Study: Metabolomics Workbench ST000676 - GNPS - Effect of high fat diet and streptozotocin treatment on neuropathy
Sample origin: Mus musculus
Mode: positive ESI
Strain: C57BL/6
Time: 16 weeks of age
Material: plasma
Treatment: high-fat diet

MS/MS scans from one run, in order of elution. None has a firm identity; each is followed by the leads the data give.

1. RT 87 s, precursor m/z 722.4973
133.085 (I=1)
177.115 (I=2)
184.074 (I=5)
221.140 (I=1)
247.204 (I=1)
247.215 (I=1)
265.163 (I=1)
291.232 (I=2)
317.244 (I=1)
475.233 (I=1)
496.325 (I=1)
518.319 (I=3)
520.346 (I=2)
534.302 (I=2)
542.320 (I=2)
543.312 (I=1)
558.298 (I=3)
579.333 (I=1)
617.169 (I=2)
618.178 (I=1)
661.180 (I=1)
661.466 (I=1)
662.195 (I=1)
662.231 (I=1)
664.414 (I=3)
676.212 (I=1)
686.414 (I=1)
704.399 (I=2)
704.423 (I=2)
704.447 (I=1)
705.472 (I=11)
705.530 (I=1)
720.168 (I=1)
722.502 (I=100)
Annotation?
Losses from the precursor: NH3 to 705.472. Formula candidates: C37H73NO10P+, score 0.46.

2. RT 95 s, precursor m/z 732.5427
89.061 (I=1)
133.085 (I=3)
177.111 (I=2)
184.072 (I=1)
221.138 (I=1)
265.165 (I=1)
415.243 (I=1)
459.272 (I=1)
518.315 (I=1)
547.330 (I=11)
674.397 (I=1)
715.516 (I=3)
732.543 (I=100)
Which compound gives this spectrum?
Likely formula C36H74O13 ([M+NH4]+, ion C36H78NO13+). Likely class: Organooxygen compounds.
Peak formulas, by exact mass: 89.061 C4H9O2+; 177.111 C8H17O4+; 184.072 C9H12O4+•; 221.138 C10H21O5+; 265.165 C12H25O6+; 518.315 C22H48NO12+; 547.330 C24H51O13+; 715.516 C36H75O13+ loss of NH3; 732.543 precursor
Ranked candidates for C36H74O13 [M+NH4]+: CCCCCCCCCCCCOCCOCCOCCOCCOCCOCCOCCOCCOCCOCCOCCOCCO: 0.35; CCCCCCCCCCC(C)OCCOCCOCCOCCOCCOCCOCCOCCOCCOCCOCCOCCO (in silico): 0.04; not listed: 0.61

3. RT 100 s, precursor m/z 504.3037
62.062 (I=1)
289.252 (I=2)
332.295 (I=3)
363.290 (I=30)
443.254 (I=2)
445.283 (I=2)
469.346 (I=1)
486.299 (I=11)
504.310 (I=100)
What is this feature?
Likely the lipid LPE 20:3 (C25H46NO7P, [M+H]+).
Peak formulas, by exact mass: 289.252 C20H33O+; 332.295 C22H38NO+; 363.290 C23H39O3+; 443.254 C23H40O6P+ loss of C2H7NO; 486.299 C25H45NO6P+ loss of H2O; 504.310 precursor

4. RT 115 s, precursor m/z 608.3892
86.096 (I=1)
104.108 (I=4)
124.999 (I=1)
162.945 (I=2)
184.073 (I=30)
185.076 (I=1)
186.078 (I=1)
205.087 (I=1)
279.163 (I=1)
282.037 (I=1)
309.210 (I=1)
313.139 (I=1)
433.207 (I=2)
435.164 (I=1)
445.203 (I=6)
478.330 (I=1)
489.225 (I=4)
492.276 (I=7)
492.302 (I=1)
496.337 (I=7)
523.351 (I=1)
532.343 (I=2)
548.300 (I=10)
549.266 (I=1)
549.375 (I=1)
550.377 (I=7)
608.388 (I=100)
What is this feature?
Tentatively the lipid PC 22:1;O (C30H58NO9P, [M+H]+).
Peak formulas, by exact mass: 104.108 C5H14NO+; 184.073 C5H15NO4P+; 313.139 C12H26O7P+; 496.337 C24H51NO7P+; 608.388 precursor

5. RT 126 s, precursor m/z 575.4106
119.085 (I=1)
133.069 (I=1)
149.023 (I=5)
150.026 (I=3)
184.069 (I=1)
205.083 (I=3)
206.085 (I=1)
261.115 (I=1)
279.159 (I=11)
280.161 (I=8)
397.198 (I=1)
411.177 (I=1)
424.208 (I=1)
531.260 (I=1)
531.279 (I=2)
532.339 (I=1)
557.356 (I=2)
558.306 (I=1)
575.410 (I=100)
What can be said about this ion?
Likely formula C29H60O9 ([M+Na]+, ion C29H60NaO9+). Another ion of the same compound would help confirm this.
Peak formulas, by exact mass: 119.085 C9H11+; 149.023 C8H5O3+; 279.159 C16H23O4+; 575.410 precursor

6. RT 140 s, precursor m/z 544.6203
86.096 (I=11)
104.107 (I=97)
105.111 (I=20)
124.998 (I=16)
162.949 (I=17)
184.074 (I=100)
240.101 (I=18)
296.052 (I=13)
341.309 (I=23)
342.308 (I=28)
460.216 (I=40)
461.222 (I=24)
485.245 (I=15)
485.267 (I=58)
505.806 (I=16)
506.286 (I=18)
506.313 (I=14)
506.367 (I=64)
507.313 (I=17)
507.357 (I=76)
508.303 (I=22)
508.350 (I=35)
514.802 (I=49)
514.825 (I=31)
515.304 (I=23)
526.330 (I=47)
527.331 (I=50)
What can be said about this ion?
Low-mass fragments fit 104.107 C5H14NO+, 86.096 C5H12N+.

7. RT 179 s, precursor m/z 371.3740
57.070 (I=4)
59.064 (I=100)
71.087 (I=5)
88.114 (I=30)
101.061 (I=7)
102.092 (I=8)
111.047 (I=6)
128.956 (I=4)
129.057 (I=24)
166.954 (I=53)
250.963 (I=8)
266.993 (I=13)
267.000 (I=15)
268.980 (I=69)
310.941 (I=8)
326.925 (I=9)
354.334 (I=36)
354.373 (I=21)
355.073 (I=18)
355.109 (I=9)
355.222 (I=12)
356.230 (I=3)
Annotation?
Low-mass fragments fit 102.092 C5H12NO+, 101.061 C5H9O2+.

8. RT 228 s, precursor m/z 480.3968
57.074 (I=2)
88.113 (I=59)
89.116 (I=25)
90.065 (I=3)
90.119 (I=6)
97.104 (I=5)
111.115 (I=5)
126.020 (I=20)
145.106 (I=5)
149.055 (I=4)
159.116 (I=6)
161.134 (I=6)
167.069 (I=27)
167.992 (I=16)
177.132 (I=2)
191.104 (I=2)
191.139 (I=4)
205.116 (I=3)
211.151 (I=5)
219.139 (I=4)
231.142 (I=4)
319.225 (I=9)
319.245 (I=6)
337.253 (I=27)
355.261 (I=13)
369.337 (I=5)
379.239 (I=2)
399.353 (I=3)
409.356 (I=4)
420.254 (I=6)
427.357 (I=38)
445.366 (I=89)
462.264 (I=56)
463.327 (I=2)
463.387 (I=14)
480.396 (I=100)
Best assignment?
Low-mass fragments fit 159.116 C12H15+, 88.113 C5H14N+.

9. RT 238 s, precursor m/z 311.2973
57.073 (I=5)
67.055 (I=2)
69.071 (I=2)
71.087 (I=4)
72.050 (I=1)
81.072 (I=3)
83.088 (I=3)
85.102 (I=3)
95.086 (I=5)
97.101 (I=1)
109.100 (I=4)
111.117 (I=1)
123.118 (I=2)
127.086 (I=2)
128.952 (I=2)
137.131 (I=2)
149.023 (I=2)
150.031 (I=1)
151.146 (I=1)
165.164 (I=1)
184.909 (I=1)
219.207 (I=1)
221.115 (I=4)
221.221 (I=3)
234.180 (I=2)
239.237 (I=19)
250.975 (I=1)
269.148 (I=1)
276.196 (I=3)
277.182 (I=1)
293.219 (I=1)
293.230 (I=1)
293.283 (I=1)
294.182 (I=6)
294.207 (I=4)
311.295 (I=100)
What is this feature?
Low-mass fragments fit 111.117 C8H15+, 97.101 C7H13+, 95.086 C7H11+, 85.102 C6H13+, 69.071 C5H9+.

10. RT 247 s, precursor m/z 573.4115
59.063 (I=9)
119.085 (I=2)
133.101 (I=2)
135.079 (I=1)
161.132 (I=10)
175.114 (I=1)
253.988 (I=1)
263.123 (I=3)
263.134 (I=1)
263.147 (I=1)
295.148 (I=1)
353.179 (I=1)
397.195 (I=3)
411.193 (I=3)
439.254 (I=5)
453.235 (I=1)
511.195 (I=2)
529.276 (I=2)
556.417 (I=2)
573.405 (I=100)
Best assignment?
Low-mass fragments fit 161.132 C12H17+, 133.101 C10H13+, 119.085 C9H11+.

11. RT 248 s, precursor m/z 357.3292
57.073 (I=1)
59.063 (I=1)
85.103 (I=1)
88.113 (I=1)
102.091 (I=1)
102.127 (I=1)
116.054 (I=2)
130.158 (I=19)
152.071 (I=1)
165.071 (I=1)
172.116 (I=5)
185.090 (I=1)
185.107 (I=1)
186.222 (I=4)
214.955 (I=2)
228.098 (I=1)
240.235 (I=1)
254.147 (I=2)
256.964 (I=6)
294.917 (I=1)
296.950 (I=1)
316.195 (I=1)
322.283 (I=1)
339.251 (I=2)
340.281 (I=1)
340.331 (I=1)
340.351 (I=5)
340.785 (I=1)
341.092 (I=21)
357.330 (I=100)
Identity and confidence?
Likely formula C21H44N2S ([M+H]+, ion C21H45N2S+).

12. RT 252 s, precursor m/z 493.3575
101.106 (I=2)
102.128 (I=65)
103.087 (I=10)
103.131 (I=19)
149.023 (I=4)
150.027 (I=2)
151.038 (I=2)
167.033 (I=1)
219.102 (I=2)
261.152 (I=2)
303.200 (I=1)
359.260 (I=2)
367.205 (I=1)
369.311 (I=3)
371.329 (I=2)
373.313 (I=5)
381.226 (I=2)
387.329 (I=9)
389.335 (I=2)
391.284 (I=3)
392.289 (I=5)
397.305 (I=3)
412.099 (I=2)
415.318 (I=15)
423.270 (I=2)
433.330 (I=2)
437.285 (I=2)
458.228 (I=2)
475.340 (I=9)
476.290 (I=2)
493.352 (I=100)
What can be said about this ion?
Low-mass fragments fit 103.087 C4H11N2O+, 102.128 C6H16N+.

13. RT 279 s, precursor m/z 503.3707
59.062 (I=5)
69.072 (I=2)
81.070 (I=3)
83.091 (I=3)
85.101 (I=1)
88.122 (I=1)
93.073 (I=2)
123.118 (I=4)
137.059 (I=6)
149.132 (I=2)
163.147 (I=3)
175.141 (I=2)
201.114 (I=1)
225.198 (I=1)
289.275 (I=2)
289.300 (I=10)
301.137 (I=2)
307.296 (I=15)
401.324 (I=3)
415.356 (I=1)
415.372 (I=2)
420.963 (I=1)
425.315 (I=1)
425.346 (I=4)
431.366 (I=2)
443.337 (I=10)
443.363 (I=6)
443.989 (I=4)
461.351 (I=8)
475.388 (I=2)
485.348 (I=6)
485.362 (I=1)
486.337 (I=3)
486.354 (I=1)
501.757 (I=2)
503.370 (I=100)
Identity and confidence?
Low-mass fragments fit 149.132 C11H17+, 85.101 C6H13+, 81.070 C6H9+.

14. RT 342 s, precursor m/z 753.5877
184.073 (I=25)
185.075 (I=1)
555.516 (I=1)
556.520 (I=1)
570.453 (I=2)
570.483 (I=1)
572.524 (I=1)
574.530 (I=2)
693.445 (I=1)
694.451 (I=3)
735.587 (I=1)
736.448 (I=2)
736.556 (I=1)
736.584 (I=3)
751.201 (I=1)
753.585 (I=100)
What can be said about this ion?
Likely formula C43H81N2O6P ([M+H]+, ion C43H82N2O6P+).
Peak formulas, by exact mass: 184.073 C5H15NO4P+; 574.530 C34H73NO3P+; 736.584 C43H81N2O5P+•; 753.585 precursor

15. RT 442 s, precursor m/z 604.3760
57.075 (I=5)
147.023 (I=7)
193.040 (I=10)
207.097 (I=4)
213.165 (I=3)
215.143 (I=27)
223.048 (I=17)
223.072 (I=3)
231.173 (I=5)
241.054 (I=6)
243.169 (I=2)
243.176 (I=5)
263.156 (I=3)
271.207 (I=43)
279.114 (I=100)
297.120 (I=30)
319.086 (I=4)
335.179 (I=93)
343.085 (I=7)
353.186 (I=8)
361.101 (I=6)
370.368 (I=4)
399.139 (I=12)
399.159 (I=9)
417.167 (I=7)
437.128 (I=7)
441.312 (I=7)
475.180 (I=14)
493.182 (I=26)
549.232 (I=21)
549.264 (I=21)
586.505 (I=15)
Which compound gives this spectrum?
Formula candidates: C34H55NO6P+, score 0.14.

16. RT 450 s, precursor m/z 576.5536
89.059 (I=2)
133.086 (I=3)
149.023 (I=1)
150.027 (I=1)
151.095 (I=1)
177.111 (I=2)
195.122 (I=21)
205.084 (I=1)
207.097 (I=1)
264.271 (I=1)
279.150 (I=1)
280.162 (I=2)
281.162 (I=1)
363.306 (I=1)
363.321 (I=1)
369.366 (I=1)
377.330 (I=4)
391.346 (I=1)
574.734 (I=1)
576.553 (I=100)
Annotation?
Low-mass fragments fit 133.086 C6H13O3+, 89.059 C4H9O2+.
